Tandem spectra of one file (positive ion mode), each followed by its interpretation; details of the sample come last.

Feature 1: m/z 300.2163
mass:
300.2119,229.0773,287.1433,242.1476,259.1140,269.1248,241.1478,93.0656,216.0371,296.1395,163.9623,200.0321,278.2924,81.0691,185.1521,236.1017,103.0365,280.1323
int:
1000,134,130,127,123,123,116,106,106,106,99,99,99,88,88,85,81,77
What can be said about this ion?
Tentative composition C16H30NO4+. A better scan would help confirm this. Retention time: 328 s.

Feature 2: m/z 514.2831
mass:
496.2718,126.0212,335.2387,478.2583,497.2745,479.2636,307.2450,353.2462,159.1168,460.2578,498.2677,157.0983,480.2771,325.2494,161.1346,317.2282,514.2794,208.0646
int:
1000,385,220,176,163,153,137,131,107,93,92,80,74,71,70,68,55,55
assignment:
C26H42NO6S+,C2H8NO3S+,-,C26H40NO5S+,-,-,-,-,C12H15+,-,-,-,-,C23H33O+,C9H21S+,-,C26H44NO7S+ precursor,-
Annotation?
Ion C26H44NO7S+, likely [M+H]+ of C26H43NO7S; structure open. Likely class: Steroids and steroid derivatives. Confidence 0.83. Retention time: 330 s.
Chance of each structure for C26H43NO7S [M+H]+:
CC(CCC(=O)NCCS(=O)(=O)O)C1CCC2C3C(=O)C(O)C4CC(O)CCC4(C)C3CCC12C (in silico): 11%
7-oxo-taurodeoxycholate, CC(CCC(=O)NCCS(=O)(=O)O)C1CCC2C3C(=O)CC4CC(O)CCC4(C)C3CC(O)C12C: 9%
something else: 80%

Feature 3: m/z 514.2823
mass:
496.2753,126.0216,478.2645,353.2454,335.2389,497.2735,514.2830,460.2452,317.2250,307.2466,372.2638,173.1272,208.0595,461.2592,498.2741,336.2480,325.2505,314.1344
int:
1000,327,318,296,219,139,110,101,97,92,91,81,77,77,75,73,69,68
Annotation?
Ion C26H44NO7S+, likely [M+H]+ of C26H43NO7S; structure open. Retention time: 332 s.

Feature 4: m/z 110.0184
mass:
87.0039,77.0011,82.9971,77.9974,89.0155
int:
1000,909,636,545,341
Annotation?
Probably not a sample metabolite as such: magnesium adduct ion, MgC2H7O2Na+. A better scan would help confirm this. Confidence 0.72. Retention time: 332 s.

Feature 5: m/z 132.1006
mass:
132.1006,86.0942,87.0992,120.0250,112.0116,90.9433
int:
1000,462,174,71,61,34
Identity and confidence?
The ion is C6H14NO2+. A better scan would help confirm this. Retention time: 332 s.

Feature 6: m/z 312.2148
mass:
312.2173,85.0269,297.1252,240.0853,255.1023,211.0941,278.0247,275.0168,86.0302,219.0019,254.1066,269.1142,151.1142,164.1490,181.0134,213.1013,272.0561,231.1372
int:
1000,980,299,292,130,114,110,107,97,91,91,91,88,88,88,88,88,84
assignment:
C17H30NO4+ precursor,C4H5O2+,-,-,-,C11H15O4+,-,-,-,-,-,-,-,-,-,-,-,C15H19O2+
Best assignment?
Tentative composition C17H30NO4+. Confidence 0.61. Retention time: 332 s.

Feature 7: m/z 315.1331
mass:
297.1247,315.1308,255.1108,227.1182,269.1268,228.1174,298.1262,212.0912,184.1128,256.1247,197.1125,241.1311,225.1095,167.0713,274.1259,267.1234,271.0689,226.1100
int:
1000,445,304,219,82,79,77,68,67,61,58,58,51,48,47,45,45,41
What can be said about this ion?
Ion C17H19N2O4+, likely [M+H]+ of C17H18N2O4; structure open. Retention time: 336 s.

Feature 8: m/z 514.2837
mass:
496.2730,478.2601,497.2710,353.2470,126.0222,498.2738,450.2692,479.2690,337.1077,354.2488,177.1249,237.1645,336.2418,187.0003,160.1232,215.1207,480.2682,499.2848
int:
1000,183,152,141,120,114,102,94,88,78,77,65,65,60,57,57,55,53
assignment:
C26H42NO6S+,C26H40NO5S+,-,-,C2H8NO3S+,-,-,-,-,C16H36NO7+,C12H17O+,C15H25S+,-,-,-,-,-,-
What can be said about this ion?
Tentative composition C26H44NO7S+. Likely class: Steroids and steroid derivatives. Confidence 0.57. Retention time: 337 s.

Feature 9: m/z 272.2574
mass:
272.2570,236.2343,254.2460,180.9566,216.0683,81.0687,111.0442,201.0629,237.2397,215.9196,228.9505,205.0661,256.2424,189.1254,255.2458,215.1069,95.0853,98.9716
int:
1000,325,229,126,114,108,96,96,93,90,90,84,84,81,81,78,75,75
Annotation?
The ion is C16H34NO2+. Retention time: 339 s.

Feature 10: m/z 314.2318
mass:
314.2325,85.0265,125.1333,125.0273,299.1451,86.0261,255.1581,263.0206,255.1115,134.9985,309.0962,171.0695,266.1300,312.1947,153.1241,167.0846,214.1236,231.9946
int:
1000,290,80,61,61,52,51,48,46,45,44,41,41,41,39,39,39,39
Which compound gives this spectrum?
Tentative composition C17H32NO4+. Retention time: 341 s.

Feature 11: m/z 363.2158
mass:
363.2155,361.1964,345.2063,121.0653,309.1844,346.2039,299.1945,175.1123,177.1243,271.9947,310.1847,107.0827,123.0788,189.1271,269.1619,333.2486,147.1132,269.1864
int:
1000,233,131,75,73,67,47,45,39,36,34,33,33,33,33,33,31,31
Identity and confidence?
Ion C21H31O5+, likely [M+H]+ of C21H30O5; structure open. Retention time: 341 s.

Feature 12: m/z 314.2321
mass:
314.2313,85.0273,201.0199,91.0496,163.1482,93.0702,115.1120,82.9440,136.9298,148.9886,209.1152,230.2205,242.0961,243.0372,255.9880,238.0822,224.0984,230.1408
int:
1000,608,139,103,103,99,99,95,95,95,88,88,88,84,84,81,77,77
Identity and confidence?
Tentative composition C17H32NO4+. Retention time: 343 s.

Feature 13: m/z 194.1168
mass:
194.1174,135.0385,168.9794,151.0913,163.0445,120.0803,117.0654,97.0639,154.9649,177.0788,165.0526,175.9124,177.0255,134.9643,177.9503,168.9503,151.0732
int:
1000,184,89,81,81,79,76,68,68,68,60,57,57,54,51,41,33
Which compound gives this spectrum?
Ion C11H16NO2+, likely [M+H]+ of C11H15NO2; structure open. Retention time: 348 s.

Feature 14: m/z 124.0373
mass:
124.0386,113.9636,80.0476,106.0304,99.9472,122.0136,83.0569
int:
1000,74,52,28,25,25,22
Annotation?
Ion C6H6NO2+, likely [M+H]+ of C6H5NO2; structure open. Retention time: 349 s.

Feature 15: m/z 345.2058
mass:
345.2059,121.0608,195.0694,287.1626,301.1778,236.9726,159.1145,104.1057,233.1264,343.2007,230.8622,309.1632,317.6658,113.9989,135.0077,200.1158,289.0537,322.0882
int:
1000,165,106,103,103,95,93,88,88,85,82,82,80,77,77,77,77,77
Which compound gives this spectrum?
Tentative composition C21H29O4+. Retention time: 350 s.

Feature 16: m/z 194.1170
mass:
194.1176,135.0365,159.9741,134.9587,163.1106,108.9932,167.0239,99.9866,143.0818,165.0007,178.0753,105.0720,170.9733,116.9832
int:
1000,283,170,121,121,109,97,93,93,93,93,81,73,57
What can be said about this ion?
Tentative composition C11H16NO2+. Retention time: 351 s.

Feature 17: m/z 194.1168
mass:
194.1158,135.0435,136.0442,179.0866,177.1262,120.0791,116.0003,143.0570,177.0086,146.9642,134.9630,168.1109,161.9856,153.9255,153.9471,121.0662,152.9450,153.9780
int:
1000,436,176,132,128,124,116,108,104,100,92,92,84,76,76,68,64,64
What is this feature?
Ion C11H16NO2+, likely [M+H]+ of C11H15NO2; structure open. Retention time: 352 s.

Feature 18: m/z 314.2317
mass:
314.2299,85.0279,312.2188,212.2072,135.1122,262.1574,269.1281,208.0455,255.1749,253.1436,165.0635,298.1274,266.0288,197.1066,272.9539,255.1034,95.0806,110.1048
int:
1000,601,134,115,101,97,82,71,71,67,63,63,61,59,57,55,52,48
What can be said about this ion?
Tentative composition C17H32NO4+. Retention time: 352 s.

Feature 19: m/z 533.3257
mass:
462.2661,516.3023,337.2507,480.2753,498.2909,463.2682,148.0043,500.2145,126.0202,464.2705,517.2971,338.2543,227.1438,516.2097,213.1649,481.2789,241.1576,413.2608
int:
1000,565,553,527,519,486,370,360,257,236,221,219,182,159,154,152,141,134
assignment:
C26H40NO4S+,-,-,C26H42NO5S+,-,-,C4H6NO3S+,-,-,-,-,-,C13H23OS+,-,C13H25S+,-,C17H21O+,-
What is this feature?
Likely Taurocholic acid, CC(CCC(=O)NCCS(=O)(=O)O)C1CCC2C3C(O)CC4CC(O)CCC4(C)C3CC(O)C12C or a close isomer (C26H45NO7S, [M+NH4]+). Likely class: Steroids and steroid derivatives. Confidence 0.79. Retention time: 356 s.
Chance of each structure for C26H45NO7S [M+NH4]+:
Taurocholic acid, CC(CCC(=O)NCCS(=O)(=O)O)C1CCC2C3C(O)CC4CC(O)CCC4(C)C3CC(O)C12C: 41%
CC(CCC(=O)NCCS(=O)(=O)O)C1CCC2C3(O)CCC4CC(O)CCC4(C)C3CC(O)C12C: 9%
CC(CCC(=O)NCCS(=O)(=O)O)C1CCC2C3C(O)CC4CC(O)CCC4(C)C3(O)CCC12C: 5%
CC1CC(O)CC2CC(O)C3C(CC(O)C4(C)C(C(C)CCC(=O)NCCS(=O)(=O)O)CCC34)C12: 5%
CC(CCC(=O)NCCS(=O)(=O)O)C1C(O)CC2C3C(O)CC4CC(O)CCC4(C)C3CCC21C: 4%
something else: 36%

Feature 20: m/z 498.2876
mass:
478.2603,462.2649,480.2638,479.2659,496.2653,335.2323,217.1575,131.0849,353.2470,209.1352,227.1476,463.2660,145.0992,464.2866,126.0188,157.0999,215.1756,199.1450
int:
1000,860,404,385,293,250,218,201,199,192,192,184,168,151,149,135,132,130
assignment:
-,C26H40NO4S+,-,-,-,C24H31O+,C15H21O+,C10H11+,-,-,-,-,C11H13+,-,C5H4NO3+,C12H13+,-,C15H19+
What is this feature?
Tentative composition C26H44NO6S+. Likely class: Steroids and steroid derivatives. Confidence 0.79. Retention time: 356 s.

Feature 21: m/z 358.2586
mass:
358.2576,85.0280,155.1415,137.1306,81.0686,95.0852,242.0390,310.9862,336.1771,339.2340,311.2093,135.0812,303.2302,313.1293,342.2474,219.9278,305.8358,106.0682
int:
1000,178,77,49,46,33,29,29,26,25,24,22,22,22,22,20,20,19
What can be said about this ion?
Tentative composition C19H36NO5+. Retention time: 357 s.

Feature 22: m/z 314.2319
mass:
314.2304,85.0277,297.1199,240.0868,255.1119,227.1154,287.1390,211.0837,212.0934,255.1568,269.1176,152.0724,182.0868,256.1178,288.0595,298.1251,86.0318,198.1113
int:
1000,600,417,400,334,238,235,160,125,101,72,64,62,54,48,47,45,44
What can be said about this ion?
Tentative composition C17H32NO4+. Retention time: 358 s.

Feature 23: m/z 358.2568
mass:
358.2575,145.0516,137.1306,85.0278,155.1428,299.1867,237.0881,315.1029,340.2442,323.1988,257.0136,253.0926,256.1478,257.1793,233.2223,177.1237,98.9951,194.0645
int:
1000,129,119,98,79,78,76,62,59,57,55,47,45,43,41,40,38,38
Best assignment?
Tentative composition C19H36NO5+. A better scan would help confirm this. Retention time: 358 s.

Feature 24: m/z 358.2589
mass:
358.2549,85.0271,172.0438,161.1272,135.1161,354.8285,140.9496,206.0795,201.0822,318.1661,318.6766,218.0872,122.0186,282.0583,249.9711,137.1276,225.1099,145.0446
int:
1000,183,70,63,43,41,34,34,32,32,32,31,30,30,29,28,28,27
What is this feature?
Tentative composition C19H36NO5+. A better scan would help confirm this. Retention time: 359 s.

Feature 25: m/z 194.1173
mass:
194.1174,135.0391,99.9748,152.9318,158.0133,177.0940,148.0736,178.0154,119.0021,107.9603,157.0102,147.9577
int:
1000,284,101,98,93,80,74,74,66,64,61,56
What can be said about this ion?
Ion C11H16NO2+, likely [M+H]+ of C11H15NO2; structure open. Retention time: 361 s.

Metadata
Organism or sample type: Mus musculus
MS platform: Bruker impact HD (Q-TOF)
Time: embryonic day 15.5
Title: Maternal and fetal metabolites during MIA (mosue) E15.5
